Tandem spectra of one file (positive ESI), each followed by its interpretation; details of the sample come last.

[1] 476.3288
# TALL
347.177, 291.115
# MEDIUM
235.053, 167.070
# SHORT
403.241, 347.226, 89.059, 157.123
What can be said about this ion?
Ion formula probably C28H47NO3P+. Class: Benzene and substituted derivatives. Confidence 0.72. Elutes at 16.6 min.
Structure candidates for C28H43O3P [M+NH4]+, most likely first: bis(2,4-ditert-butylphenyl) hydrogen phosphite, CC(C)(C)c1ccc(OP(O)Oc2ccc(C(C)(C)C)cc2C(C)(C)C)c(C(C)(C)C)c1: 44% | not listed: 56%
Peak assignments: 235.053 C12H12O3P+ | 291.115 C16H20O3P+ (loss of C12H27N) | 347.177 C20H28O3P+ (loss of C8H19N)

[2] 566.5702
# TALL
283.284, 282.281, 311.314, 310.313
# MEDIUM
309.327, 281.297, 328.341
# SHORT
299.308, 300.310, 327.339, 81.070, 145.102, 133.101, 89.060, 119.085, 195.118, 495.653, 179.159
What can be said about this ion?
Ion formula C36H73N2O2+; adduct and structure open. The selected precursor is its M+1 isotope peak. Elutes at 16.7 min.

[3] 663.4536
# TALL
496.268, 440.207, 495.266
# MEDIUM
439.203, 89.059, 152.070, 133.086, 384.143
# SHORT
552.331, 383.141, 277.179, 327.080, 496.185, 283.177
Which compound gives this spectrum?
Tentatively Tris(2,4-di-tert-butylphenyl)phosphate, CC(C)(C)c1ccc(OP(=O)(Oc2ccc(C(C)(C)C)cc2C(C)(C)C)Oc2ccc(C(C)(C)C)cc2C(C)(C)C)c(C(C)(C)C)c1 (C42H63O4P, [M+H]+). Elutes at 16.7 min.

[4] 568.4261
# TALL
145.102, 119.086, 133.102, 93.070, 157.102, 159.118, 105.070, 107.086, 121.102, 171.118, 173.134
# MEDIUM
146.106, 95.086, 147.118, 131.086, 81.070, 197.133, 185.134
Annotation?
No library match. No formula scored well. Small ions: 95.086 C7H11+, 93.070 C7H9+, 81.070 C6H9+. Elutes at 16.8 min.

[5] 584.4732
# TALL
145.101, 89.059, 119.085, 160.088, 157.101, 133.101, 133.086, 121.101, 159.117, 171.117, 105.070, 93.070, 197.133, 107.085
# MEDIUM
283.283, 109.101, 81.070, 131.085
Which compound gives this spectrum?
Ion formula probably C30H66NO9+. This scan alone may not settle the call. Confidence 0.73. Elutes at 16.8 min.
Structure candidates for C30H62O9 [M+NH4]+, most likely first: CCCCCCCCCCCCCCOCCOCCOCCOCCOCCOCCOCCOCCO: 36% | CCCCCCCCCCCCOCC(C)OCC(C)OCCOCCOCCOCCOCCOCCO: 4% | not listed: 60%
Peak assignments: 81.070 C6H9+ | 89.059 C4H9O2+ | 93.070 C7H9+ | 105.070 C8H9+ | 107.085 C8H11+ | 109.101 C8H13+ | 119.085 C9H11+ | 121.101 C9H13+ | 131.085 C10H11+ | 133.086 C6H13O3+ | 133.101 C10H13+ | 145.101 C11H13+ | 157.101 C12H13+ | 159.117 C12H15+ | 160.088 C11H12O+• | 171.117 C13H15+ | 197.133 C15H17+

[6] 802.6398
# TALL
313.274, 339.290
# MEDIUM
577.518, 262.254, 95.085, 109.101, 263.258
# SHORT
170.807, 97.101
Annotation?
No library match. No formula scored well. Small ions: 109.101 C8H13+, 97.101 C7H13+, 95.085 C7H11+. Elutes at 16.9 min.

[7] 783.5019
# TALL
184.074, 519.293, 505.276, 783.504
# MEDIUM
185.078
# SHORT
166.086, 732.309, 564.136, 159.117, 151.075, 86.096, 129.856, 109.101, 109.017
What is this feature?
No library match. No formula scored well. Small ions: 166.086 C9H12NO2+, 159.117 C12H15+, 151.075 C9H11O2+, 86.096 C5H12N+. Elutes at 17.0 min.

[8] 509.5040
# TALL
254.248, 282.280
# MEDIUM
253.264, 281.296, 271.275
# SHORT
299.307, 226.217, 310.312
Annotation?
Ion C32H65N2O2+, likely [M+H]+ of C32H64N2O2; structure open. Elutes at 17.0 min.

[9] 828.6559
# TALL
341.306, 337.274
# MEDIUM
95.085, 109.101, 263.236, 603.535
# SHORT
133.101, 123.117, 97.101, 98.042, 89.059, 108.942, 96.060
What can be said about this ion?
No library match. No formula scored well. Small ions: 133.101 C10H13+, 123.117 C9H15+, 109.101 C8H13+, 97.101 C7H13+, 95.085 C7H11+. Elutes at 17.1 min.

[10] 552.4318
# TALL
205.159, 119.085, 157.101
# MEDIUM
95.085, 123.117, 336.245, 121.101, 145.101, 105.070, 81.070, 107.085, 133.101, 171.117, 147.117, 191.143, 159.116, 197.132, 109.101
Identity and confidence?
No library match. No formula scored well. Small ions: 171.117 C13H15+, 159.116 C12H15+, 157.101 C12H13+, 147.117 C11H15+, 145.101 C11H13+, 133.101 C10H13+, 123.117 C9H15+, 121.101 C9H13+, 119.085 C9H11+, 109.101 C8H13+, 107.085 C8H11+, 105.070 C8H9+, 95.085 C7H11+, 81.070 C6H9+. Elutes at 17.1 min.

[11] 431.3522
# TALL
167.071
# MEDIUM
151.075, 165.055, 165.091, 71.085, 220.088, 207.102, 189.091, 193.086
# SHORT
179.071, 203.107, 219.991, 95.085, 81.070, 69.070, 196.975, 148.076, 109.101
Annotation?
Ion formula probably C28H47O3+. This scan alone may not settle the call. Confidence 0.76. Elutes at 17.1 min.
Peak assignments: 69.070 C5H9+ | 71.085 C5H11+ | 81.070 C6H9+ | 95.085 C7H11+ | 109.101 C8H13+ | 151.075 C9H11O2+ | 165.055 C9H9O3+ | 165.091 C10H13O2+ | 167.071 C9H11O3+ | 179.071 C10H11O3+ | 189.091 C12H13O2+ | 193.086 C11H13O3+ | 203.107 C13H15O2+

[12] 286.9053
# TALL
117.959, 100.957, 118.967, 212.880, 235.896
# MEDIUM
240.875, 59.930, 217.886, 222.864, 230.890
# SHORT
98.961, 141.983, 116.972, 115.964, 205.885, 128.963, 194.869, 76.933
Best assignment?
Reads as inorganic or metal-containing ion. Confidence 0.80. Elutes at 17.2 min.

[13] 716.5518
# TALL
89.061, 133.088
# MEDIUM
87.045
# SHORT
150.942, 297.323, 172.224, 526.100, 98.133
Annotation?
Ion formula probably C36H78NO12+. This scan alone may not settle the call. Elutes at 17.2 min.

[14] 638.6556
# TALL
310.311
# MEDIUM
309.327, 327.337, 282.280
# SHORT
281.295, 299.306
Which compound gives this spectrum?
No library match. Formula candidates: C40H84N3O2+ 0.22. Elutes at 17.3 min.

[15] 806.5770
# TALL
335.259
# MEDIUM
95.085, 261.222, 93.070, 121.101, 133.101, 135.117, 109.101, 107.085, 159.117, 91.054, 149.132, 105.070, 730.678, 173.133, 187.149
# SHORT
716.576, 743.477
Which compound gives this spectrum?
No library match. No formula scored well. Small ions: 159.117 C12H15+, 149.132 C11H17+, 135.117 C10H15+, 133.101 C10H13+, 121.101 C9H13+, 109.101 C8H13+, 107.085 C8H11+, 105.070 C8H9+, 95.085 C7H11+, 93.070 C7H9+, 91.054 C7H7+. Elutes at 17.3 min.

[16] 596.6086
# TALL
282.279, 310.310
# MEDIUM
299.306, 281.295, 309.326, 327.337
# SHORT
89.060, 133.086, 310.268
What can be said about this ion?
Ion formula probably C37H78N3O2+. Confidence 0.53. Elutes at 17.3 min.
Structure candidates for C37H74N2O2 [M+NH4]+, most likely first: N-[2-(heptadecanoylamino)ethyl]octadecanamide, CCCCCCCCCCCCCCCCCC(=O)NCCNC(=O)CCCCCCCCCCCCCCCC: 50% | not listed: 50%
Peak assignments: 281.295 C18H37N2+ | 282.279 C18H36NO+ | 299.306 C18H39N2O+ | 309.326 C20H41N2+ | 310.310 C20H40NO+ | 327.337 C20H43N2O+

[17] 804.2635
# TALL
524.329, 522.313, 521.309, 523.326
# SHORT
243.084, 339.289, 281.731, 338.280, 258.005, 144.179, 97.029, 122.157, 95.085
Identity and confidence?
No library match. No formula scored well. Small ions: 97.029 C5H5O2+, 95.085 C7H11+. Elutes at 17.5 min.

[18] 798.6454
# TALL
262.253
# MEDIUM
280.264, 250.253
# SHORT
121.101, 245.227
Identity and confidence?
A weak lead: HexCer 40:2;O3, C46H87NO9, [M+H]+. Confidence 0.63. Elutes at 17.6 min.
Peak assignments: 250.253 C17H32N+ | 262.253 C18H32N+ | 280.264 C18H34NO+

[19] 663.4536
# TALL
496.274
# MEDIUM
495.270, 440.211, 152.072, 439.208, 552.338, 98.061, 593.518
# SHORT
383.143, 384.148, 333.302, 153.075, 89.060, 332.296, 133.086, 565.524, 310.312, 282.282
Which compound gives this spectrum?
Tentatively Tris(2,4-di-tert-butylphenyl)phosphate, CC(C)(C)c1ccc(OP(=O)(Oc2ccc(C(C)(C)C)cc2C(C)(C)C)Oc2ccc(C(C)(C)C)cc2C(C)(C)C)c(C(C)(C)C)c1 (C42H63O4P, [M+H]+). Confidence 0.62. Elutes at 17.6 min.
Structure candidates for C42H63O4P [M+H]+, most likely first: Tris(2,4-di-tert-butylphenyl)phosphate, CC(C)(C)c1ccc(OP(=O)(Oc2ccc(C(C)(C)C)cc2C(C)(C)C)Oc2ccc(C(C)(C)C)cc2C(C)(C)C)c(C(C)(C)C)c1: 62% | tris(3,5-ditert-butylphenyl) phosphate, CC(C)(C)c1cc(OP(=O)(Oc2cc(C(C)(C)C)cc(C(C)(C)C)c2)Oc2cc(C(C)(C)C)cc(C(C)(C)C)c2)cc(C(C)(C)C)c1: 4% | not listed: 34%
Peak assignments: 440.211 C26H33O4P+• | 496.274 C30H41O4P+•

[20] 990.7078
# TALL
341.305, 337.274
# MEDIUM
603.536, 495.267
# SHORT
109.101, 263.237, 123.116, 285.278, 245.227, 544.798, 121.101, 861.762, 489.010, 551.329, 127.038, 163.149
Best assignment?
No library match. No formula scored well. Small ions: 123.116 C9H15+, 109.101 C8H13+. Elutes at 17.9 min.

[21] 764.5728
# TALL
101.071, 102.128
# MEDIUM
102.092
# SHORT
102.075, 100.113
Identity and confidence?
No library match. No formula scored well. Small ions: 102.128 C6H16N+, 102.092 C5H12NO+, 101.071 C4H9N2O+. Elutes at 17.9 min.

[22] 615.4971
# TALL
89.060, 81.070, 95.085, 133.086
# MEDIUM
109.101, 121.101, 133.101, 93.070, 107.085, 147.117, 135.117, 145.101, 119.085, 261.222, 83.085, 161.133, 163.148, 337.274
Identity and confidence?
Ion C39H67O5+, likely [M+H]+ of C39H66O5; structure open. This scan alone may not settle the call. Confidence 0.76. Elutes at 17.9 min.
Peak assignments: 81.070 C6H9+ | 83.085 C6H11+ | 93.070 C7H9+ | 95.085 C7H11+ | 107.085 C8H11+ | 109.101 C8H13+ | 119.085 C9H11+ | 121.101 C9H13+ | 133.101 C10H13+ | 135.117 C10H15+ | 145.101 C11H13+ | 147.117 C11H15+ | 161.133 C12H17+ | 163.148 C12H19+ | 261.222 C18H29O+ | 337.274 C21H37O3+

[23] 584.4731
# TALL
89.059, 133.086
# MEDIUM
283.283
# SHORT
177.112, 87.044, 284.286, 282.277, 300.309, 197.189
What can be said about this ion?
Tentatively CCCCCCCCCCCCCCOCCOCCOCCOCCOCCOCCOCCOCCO or a related isomer (C30H62O9, [M+NH4]+). Class: Organooxygen compounds. Confidence 0.57. Elutes at 18.0 min.
Structure candidates for C30H62O9 [M+NH4]+, most likely first: CCCCCCCCCCCCCCOCCOCCOCCOCCOCCOCCOCCOCCO: 57% | CCCCCCCCCCCCOCC(C)OCC(C)OCCOCCOCCOCCOCCOCCO: 6% | not listed: 37%
Peak assignments: 87.044 C4H7O2+ | 89.059 C4H9O2+ | 133.086 C6H13O3+ | 177.112 C8H17O4+

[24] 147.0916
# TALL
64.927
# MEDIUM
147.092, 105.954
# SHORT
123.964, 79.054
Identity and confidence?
Ion formula probably C9H11N2+. The call may need more than this one scan. Some main peaks are unassigned, so the spectrum may be mixed. Elutes at 18.0 min.

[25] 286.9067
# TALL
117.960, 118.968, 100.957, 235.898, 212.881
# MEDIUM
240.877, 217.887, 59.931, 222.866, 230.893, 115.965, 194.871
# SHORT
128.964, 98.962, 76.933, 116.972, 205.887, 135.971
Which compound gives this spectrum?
Reads as inorganic or metal-containing ion. Confidence 0.80. Elutes at 18.0 min.

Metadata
Sample origin: Piper
Instrument: Orbitrap ID-X
Preparation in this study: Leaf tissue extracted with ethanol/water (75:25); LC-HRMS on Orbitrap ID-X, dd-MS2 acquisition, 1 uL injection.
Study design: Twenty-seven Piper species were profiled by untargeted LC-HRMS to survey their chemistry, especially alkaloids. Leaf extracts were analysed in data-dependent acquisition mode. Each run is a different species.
Extract: ethanol/water 75:25
Material: leaf
Method: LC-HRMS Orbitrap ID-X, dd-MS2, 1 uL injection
Data set: Piper Plants LC-HRMS Screening
MassIVE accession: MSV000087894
